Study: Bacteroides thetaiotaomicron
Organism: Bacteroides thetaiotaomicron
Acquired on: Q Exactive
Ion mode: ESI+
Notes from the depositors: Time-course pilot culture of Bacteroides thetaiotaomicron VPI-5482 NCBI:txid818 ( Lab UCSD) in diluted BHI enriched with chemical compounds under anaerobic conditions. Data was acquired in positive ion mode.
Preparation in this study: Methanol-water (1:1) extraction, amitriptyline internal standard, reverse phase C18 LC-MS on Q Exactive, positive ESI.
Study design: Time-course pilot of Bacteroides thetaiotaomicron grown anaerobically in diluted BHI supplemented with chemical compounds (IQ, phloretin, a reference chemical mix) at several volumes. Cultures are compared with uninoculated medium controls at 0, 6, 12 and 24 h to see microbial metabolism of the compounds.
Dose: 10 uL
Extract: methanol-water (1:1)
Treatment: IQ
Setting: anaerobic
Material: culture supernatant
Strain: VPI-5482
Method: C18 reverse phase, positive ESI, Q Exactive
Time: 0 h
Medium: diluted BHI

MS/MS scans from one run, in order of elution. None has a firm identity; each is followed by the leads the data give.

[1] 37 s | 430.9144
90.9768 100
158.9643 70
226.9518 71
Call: Reads as salt cluster ion (C6H6O12Na7+).

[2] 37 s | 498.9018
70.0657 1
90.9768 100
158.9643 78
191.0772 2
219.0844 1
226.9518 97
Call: Reads as salt cluster ion (C7H3O10F6Na6+).

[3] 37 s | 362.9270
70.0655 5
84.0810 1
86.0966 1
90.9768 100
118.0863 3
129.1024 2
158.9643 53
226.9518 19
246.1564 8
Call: Likely inorganic or metal-containing ion.

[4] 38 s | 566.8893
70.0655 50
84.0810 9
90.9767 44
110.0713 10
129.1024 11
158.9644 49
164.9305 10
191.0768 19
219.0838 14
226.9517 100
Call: Likely inorganic or metal-containing ion. A better scan would help confirm this.

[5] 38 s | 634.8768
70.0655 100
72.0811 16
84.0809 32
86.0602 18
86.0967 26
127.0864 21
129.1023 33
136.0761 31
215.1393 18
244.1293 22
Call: Likely inorganic or metal-containing ion. A better scan would help confirm this.

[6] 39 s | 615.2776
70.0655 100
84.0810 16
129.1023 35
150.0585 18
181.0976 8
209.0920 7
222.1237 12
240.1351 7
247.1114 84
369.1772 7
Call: By mass alone: 129.1023 C6H13N2O+, 84.0810 C5H10N+, 70.0655 C4H8N+.

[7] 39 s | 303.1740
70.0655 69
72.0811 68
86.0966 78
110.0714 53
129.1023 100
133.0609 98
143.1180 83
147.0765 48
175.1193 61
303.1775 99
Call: Tentative formulas, best first: C14H27N2O3S+ 0.24. By mass alone: 147.0765 C5H11N2O3+, 143.1180 C7H15N2O+, 129.1023 C6H13N2O+, 86.0966 C5H12N+, 72.0811 C4H10N+, 70.0655 C4H8N+.

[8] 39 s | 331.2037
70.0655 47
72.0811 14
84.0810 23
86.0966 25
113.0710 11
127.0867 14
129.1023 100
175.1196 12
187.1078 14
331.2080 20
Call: By mass alone: 129.1023 C6H13N2O+, 127.0867 C6H11N2O+, 113.0710 C5H9N2O+, 86.0966 C5H12N+, 84.0810 C5H10N+, 72.0811 C4H10N+, 70.0655 C4H8N+.
